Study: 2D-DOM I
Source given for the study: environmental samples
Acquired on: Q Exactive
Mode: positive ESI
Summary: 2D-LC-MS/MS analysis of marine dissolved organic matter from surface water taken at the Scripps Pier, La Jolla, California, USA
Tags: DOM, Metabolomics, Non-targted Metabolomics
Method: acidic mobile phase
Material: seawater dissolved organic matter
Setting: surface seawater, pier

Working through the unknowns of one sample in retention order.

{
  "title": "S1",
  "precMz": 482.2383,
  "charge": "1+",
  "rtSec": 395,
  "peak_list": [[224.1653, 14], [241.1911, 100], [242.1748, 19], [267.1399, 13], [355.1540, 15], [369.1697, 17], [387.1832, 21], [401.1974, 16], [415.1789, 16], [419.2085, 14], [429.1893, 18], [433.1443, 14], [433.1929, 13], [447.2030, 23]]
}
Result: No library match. No formula scored well. Losses from the precursor: H2O + NH3 to 447.2030.

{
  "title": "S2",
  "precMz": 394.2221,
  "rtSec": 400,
  "peak_list": [[135.0806, 53, "C9H11O+"], [209.1172, 100, "C12H17O3+"], [299.1285, 8, "C18H19O4+ loss of C3H13NO2"], [313.1434, 10, "C19H21O4+ loss of C2H11NO2"], [313.1804, 9, "C20H25O3+ loss of CH7NO3"], [331.1540, 15, "C19H23O5+ loss of C2H9NO"], [341.1381, 6], [341.1750, 10, "C21H25O4+ loss of 2 H2O + NH3"], [359.1462, 24], [359.1894, 12], [362.1613, 6], [376.1784, 6], [377.1552, 20], [377.2039, 11]]
}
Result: [M+NH4]+ of C21H28O6; probably Bisphenol A bis(2,3-dihydroxypropyl) ether, CC(C)(c1ccc(OCC(O)CO)cc1)c1ccc(OCC(O)CO)cc1 or a near isomer. Class: Benzene and substituted derivatives. Estimated probability 0.88.
Candidates for C21H28O6 [M+NH4]+, with the chance of each: Bisphenol A bis(2,3-dihydroxypropyl) ether, CC(C)(c1ccc(OCC(O)CO)cc1)c1ccc(OCC(O)CO)cc1: 0.44 | something else: 0.56

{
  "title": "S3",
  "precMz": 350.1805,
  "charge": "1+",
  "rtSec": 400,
  "peak_list": [[135.0807, 14, "C9H11O+"], [163.0755, 43, "C10H11O2+"], [177.0908, 13, "C11H13O2+"], [191.0702, 20, "C11H11O3+"], [195.1018, 46], [211.1328, 32, "C12H19O3+"], [223.0966, 100, "C12H15O4+"], [251.0909, 47], [255.1216, 17], [269.1353, 13], [283.1178, 54, "C14H19O6+ loss of CH9NO2"], [297.1327, 34], [315.1446, 25, "C15H23O7+ loss of H2O + NH3"], [333.1708, 16]]
}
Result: Tentative composition C15H28NO8+. Estimated probability 0.50.
